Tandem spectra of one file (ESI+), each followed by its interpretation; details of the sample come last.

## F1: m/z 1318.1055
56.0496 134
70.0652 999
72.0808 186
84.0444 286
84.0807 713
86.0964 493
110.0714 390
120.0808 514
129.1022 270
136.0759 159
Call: Fragments with one fitting formula: 136.0759 C8H10NO+, 129.1022 C6H13N2O+, 120.0808 C8H10N+, 110.0714 C5H8N3+, 86.0964 C5H12N+, 84.0807 C5H10N+, 84.0444 C4H6NO+, 72.0808 C4H10N+, 70.0652 C4H8N+, 56.0496 C3H6N+. Commonly read as 136.0759 (tyrosine immonium), 120.0808 (phenylalanine immonium), 110.0714 (histidine immonium), though other structures fit. tR 5.6 min.

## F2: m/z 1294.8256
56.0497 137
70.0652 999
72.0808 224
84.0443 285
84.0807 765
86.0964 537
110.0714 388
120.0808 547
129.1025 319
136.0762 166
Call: Fragments with one fitting formula: 136.0762 C8H10NO+, 129.1025 C6H13N2O+, 120.0808 C8H10N+, 110.0714 C5H8N3+, 86.0964 C5H12N+, 84.0807 C5H10N+, 84.0443 C4H6NO+, 72.0808 C4H10N+, 70.0652 C4H8N+, 56.0497 C3H6N+. Commonly read as 136.0762 (tyrosine immonium), 120.0808 (phenylalanine immonium), 110.0714 (histidine immonium), though other structures fit. tR 5.6 min.

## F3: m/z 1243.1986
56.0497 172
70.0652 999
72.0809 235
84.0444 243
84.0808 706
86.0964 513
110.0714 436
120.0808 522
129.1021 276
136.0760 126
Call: Fragments with one fitting formula: 136.0760 C8H10NO+, 129.1021 C6H13N2O+, 120.0808 C8H10N+, 110.0714 C5H8N3+, 86.0964 C5H12N+, 84.0808 C5H10N+, 84.0444 C4H6NO+, 72.0809 C4H10N+, 70.0652 C4H8N+, 56.0497 C3H6N+. Commonly read as 120.0808 (phenylalanine immonium), 110.0714 (histidine immonium), 86.0964 (leucine or isoleucine immonium), though other structures fit. tR 5.6 min.

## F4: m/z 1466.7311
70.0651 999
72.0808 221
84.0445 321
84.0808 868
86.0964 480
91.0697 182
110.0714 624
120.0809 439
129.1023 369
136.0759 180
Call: Fragments with one fitting formula: 136.0759 C8H10NO+, 129.1023 C6H13N2O+, 120.0809 C8H10N+, 110.0714 C5H8N3+, 86.0964 C5H12N+, 84.0808 C5H10N+, 84.0445 C4H6NO+, 72.0808 C4H10N+, 70.0651 C4H8N+. Commonly read as 136.0759 (tyrosine immonium), 120.0809 (phenylalanine immonium), 110.0714 (histidine immonium), though other structures fit. tR 5.6 min.

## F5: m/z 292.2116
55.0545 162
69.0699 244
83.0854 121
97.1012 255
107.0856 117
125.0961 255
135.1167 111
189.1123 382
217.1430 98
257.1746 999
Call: Tentatively neopentyl glycol azelate, CC(C)(CO)COC(=O)CCCCCCCC(=O)O (C14H26O5, [M+NH4]+). Class: Hydroxy acids and derivatives. (p = 0.52). tR 5.7 min.
Structure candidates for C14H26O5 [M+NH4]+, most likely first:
- neopentyl glycol azelate, CC(C)(CO)COC(=O)CCCCCCCC(=O)O (0.52)
- 9-(5-hydroxypentoxy)-9-oxononanoic acid, O=C(O)CCCCCCCC(=O)OCCCCCO (0.04)
- other (0.44)
Annotated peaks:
- m/z 257.1746 C14H25O4+
- m/z 217.1430 C11H21O4+
- m/z 189.1123 C9H17O4+
- m/z 135.1167 C10H15+
- m/z 125.0961 C8H13O+
- m/z 107.0856 C8H11+
- m/z 97.1012 C7H13+
- m/z 83.0854 C6H11+
- m/z 69.0699 C5H9+
- m/z 55.0545 C4H7+

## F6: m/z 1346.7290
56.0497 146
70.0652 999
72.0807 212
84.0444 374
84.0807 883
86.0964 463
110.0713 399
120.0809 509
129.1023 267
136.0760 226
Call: Fragments with one fitting formula: 136.0760 C8H10NO+, 129.1023 C6H13N2O+, 120.0809 C8H10N+, 110.0713 C5H8N3+, 86.0964 C5H12N+, 84.0807 C5H10N+, 84.0444 C4H6NO+, 72.0807 C4H10N+, 70.0652 C4H8N+, 56.0497 C3H6N+. Commonly read as 136.0760 (tyrosine immonium), 120.0809 (phenylalanine immonium), 110.0713 (histidine immonium), though other structures fit. tR 5.6 min.

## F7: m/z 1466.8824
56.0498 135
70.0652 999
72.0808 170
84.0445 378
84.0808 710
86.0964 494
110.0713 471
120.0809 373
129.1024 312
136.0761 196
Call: Fragments with one fitting formula: 136.0761 C8H10NO+, 129.1024 C6H13N2O+, 120.0809 C8H10N+, 110.0713 C5H8N3+, 86.0964 C5H12N+, 84.0808 C5H10N+, 84.0445 C4H6NO+, 72.0808 C4H10N+, 70.0652 C4H8N+, 56.0498 C3H6N+. Commonly read as 136.0761 (tyrosine immonium), 120.0809 (phenylalanine immonium), 110.0713 (histidine immonium), though other structures fit. tR 5.6 min.

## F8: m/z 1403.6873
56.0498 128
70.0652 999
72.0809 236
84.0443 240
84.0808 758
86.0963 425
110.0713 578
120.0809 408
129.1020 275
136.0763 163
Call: Fragments with one fitting formula: 129.1020 C6H13N2O+, 120.0809 C8H10N+, 110.0713 C5H8N3+, 86.0963 C5H12N+, 84.0808 C5H10N+, 84.0443 C4H6NO+, 72.0809 C4H10N+, 70.0652 C4H8N+, 56.0498 C3H6N+. Commonly read as 120.0809 (phenylalanine immonium), 110.0713 (histidine immonium), 86.0963 (leucine or isoleucine immonium), though other structures fit. tR 5.6 min.

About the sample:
Organism: Mus musculus
Instrument: Q Exactive
Material: blood serum
Extract: 70% methanol
Dataset: BAAT knockout mouse metabolome
